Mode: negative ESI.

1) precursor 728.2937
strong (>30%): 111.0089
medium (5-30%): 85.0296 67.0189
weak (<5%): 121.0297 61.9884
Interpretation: By mass alone: 111.0089 C5H3O3-, 85.0296 C4H5O2-, 67.0189 C4H3O-. Formula candidates: C37H46NO14- 0.24. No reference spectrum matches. Collision energy 27.5.

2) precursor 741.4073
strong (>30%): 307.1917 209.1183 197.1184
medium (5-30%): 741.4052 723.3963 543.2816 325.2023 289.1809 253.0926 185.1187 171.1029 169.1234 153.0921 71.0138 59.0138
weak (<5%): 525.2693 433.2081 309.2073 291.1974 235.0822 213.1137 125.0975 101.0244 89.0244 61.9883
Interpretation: Ion C38H61O14-, likely [M-H]- of C38H62O14; structure open. Collision energy 27.5.
Assigned peaks: m/z 59.0138 C2H3O2-; m/z 71.0138 C3H3O2-; m/z 101.0244 C4H5O3-; m/z 153.0921 C9H13O2-; m/z 169.1234 C10H17O2-; m/z 171.1029 C9H15O3-; m/z 185.1187 C10H17O3-; m/z 197.1184 C11H17O3-; m/z 209.1183 C12H17O3-; m/z 235.0822 C9H15O7-; m/z 253.0926 C9H17O8-; m/z 289.1809 C18H25O3-; m/z 307.1917 C18H27O4-; m/z 309.2073 C18H29O4-; m/z 325.2023 C18H29O5-; m/z 433.2081 C20H33O10-; m/z 543.2816 C27H43O11-; m/z 723.3963 C38H59O13- (loss of H2O); m/z 741.4052 C38H61O14- (precursor)

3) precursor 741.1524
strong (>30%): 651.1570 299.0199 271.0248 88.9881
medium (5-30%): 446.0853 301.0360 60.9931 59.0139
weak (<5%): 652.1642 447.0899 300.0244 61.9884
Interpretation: Tentatively CC1OC(Oc2cc(O)c3c(=O)c(OC4OC(COC(=O)CC(=O)O)C(O)C(O)C4O)c(-c4ccc(O)c(O)c4)oc3c2)C(O)C(O)C1O or a related isomer (C30H32O19, [M+HCOO]-). Likely class: Flavonoids. Collision energy 27.5.
Assigned peaks: m/z 59.0139 C2H3O2-; m/z 60.9931 CHO3-; m/z 88.9881 C2HO4-; m/z 301.0360 C15H9O7-; m/z 446.0853 C21H18O11-•; m/z 651.1570 C29H31O17- (loss of C2H2O4)
Possible structures for C30H32O19 [M+HCOO]- (probability): CC1OC(Oc2cc(O)c3c(=O)c(OC4OC(COC(=O)CC(=O)O)C(O)C(O)C4O)c(-c4ccc(O)c(O)c4)oc3c2)C(O)C(O)C1O 0.63; other 0.37

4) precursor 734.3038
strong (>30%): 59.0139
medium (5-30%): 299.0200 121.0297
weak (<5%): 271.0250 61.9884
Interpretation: By mass alone: 59.0139 C2H3O2-. Formula candidates: C36H48NO15- 0.30. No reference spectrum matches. Collision energy 27.5.

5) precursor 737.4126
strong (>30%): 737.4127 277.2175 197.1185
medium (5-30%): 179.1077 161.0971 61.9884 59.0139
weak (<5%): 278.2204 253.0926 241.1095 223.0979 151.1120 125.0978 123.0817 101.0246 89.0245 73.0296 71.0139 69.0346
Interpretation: Ion formula probably C39H61O13-. Collision energy 27.5.
Assigned peaks: m/z 59.0139 C2H3O2-; m/z 69.0346 C4H5O-; m/z 71.0139 C3H3O2-; m/z 89.0245 C3H5O3-; m/z 101.0246 C4H5O3-; m/z 161.0971 C11H13O-; m/z 179.1077 C11H15O2-; m/z 197.1185 C11H17O3-; m/z 223.0979 C12H15O4-; m/z 277.2175 C18H29O2-; m/z 737.4127 C39H61O13- (precursor)

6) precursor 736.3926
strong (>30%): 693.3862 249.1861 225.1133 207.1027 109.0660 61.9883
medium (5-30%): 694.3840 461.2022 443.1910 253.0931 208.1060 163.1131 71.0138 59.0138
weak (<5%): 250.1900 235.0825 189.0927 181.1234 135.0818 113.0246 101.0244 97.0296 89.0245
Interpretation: Mass differences fit HNCO to 693.3862. By mass alone: 163.1131 C11H15O-, 109.0660 C7H9O-, 71.0138 C3H3O2-, 59.0138 C2H3O2-. Formula candidates: C38H58NO13- 0.29. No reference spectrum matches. Collision energy 27.5.

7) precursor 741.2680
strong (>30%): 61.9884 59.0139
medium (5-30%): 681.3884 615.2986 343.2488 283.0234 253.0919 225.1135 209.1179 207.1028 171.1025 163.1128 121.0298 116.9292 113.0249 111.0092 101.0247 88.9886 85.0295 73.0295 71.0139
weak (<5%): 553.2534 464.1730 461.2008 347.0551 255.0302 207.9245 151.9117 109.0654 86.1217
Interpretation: By mass alone: 113.0249 C5H5O3-, 111.0092 C5H3O3-, 101.0247 C4H5O3-, 85.0295 C4H5O2-, 73.0295 C3H5O2-, 71.0139 C3H3O2-, 59.0139 C2H3O2-. Formula candidates: C28H45N4O19- 0.31. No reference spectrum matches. Collision energy 27.5.

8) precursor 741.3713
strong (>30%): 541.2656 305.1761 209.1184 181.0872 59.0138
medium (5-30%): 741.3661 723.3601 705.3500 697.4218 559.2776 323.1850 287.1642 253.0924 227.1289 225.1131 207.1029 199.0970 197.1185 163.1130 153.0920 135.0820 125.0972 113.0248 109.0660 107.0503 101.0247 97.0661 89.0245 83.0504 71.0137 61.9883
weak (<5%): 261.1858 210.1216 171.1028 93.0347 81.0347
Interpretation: Mass differences fit H2O to 723.3601. By mass alone: 163.1130 C11H15O-, 135.0820 C9H11O-, 125.0972 C8H13O-, 113.0248 C5H5O3-, 109.0660 C7H9O-, 107.0503 C7H7O-, 101.0247 C4H5O3-, 97.0661 C6H9O-, 89.0245 C3H5O3-, 83.0504 C5H7O-, 71.0137 C3H3O2-, 59.0138 C2H3O2-. Formula candidates: C38H53N4O11- 0.17. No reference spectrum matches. Collision energy 27.5.

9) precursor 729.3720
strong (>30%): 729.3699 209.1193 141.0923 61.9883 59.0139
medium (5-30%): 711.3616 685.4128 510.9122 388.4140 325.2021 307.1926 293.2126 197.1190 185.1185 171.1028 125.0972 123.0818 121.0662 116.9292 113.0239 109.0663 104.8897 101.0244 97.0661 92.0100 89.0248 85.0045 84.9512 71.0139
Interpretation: Mass differences fit H2O to 711.3616. Formula candidates: C43H51F2N2O6- 0.81; C37H53N4O11- 0.12. Under C43H51F2N2O6-: peaks explained: 711.3616 C43H49F2N2O5-, 185.1185 C10H17O3-, 171.1028 C9H15O3-, 141.0923 C8H13O2-, 125.0972 C8H13O-, 113.0239 C5H5O3-, 101.0244 C4H5O3-, 97.0661 C6H9O-, 89.0248 C3H5O3-, 85.0045 C2HN2O2-, 71.0139 C3H3O2-, 59.0139 C2H3O2-. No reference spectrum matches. Collision energy 27.5.

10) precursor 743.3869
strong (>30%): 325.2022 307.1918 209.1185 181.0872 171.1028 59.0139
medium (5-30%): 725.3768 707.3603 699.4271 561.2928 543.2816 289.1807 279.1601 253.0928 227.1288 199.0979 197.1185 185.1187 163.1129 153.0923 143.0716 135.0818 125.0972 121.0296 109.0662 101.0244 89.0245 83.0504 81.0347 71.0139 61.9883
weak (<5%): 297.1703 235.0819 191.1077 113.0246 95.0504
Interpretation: Mass differences fit H2O to 725.3768. Formula candidates: C37H59O15- 0.59. If right, neutral C37H60O15, [M-H]-. Under C37H59O15-: main product ions: 725.3768 C37H57O14-, 561.2928 C27H45O12-, 543.2816 C27H43O11-, 325.2022 C18H29O5-, 307.1918 C18H27O4-, 297.1703 C16H25O5-, 289.1807 C18H25O3-, 279.1601 C16H23O4-, 253.0928 C9H17O8-, 235.0819 C9H15O7-, 227.1288 C12H19O4-, 209.1185 C12H17O3-, 199.0979 C10H15O4-, 197.1185 C11H17O3-, 191.1077 C12H15O2-, 185.1187 C10H17O3-, 181.0872 C10H13O3-, 171.1028 C9H15O3-, 163.1129 C11H15O-, 153.0923 C9H13O2-, 143.0716 C7H11O3-, 135.0818 C9H11O-, 125.0972 C8H13O-, 121.0296 C7H5O2-, 113.0246 C5H5O3-, 109.0662 C7H9O-, 101.0244 C4H5O3-, 95.0504 C6H7O-, 89.0245 C3H5O3-, 83.0504 C5H7O-, 81.0347 C5H5O-, 71.0139 C3H3O2-, 59.0139 C2H3O2-. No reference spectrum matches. Collision energy 27.5.

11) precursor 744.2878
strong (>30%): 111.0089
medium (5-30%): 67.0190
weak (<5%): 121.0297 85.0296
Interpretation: Formula candidates: C37H46NO15- 0.57. If right, neutral C37H47NO15, [M-H]-. Under C37H46NO15-: assigned ions: 111.0089 C5H3O3-, 67.0190 C4H3O-. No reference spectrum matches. Collision energy 27.5.

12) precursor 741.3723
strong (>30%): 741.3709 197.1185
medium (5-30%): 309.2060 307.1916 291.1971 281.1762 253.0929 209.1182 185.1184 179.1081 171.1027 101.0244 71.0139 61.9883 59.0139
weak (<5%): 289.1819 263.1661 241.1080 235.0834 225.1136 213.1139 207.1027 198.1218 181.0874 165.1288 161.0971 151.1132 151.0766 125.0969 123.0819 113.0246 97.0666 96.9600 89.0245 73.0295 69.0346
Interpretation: By mass alone: 171.1027 C9H15O3-, 101.0244 C4H5O3-, 71.0139 C3H3O2-, 59.0139 C2H3O2-. Formula: undetermined. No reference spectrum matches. Collision energy 27.5.

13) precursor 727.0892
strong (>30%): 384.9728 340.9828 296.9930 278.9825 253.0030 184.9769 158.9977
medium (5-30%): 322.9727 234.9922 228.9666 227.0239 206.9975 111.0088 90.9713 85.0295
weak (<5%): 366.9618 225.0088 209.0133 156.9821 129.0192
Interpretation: By mass alone: 111.0088 C5H3O3-, 85.0295 C4H5O2-. Formula: undetermined. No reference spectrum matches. Collision energy 27.5.

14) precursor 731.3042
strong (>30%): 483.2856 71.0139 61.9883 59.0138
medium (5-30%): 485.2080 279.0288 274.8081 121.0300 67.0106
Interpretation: By mass alone: 71.0139 C3H3O2-, 59.0138 C2H3O2-. Formula: undetermined. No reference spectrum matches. Collision energy 27.5.

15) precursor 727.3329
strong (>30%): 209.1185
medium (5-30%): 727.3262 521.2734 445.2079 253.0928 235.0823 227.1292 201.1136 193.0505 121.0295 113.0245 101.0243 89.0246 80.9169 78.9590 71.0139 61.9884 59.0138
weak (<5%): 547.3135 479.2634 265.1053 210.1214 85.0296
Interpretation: By mass alone: 113.0245 C5H5O3-, 101.0243 C4H5O3-, 89.0246 C3H5O3-, 71.0139 C3H3O2-, 59.0138 C2H3O2-. Formula: undetermined. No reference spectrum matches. Collision energy 27.5.

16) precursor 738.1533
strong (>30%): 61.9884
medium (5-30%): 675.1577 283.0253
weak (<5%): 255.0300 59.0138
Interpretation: Formula candidates: C31H32NO20- 0.37. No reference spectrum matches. Collision energy 27.5.

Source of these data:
Source given for the study: Aconitum carmichaelii
Instrument: Q Exactive
Study: Reference metabolome of Aconitum carmichaelii, several tissues, redundant spectra removed
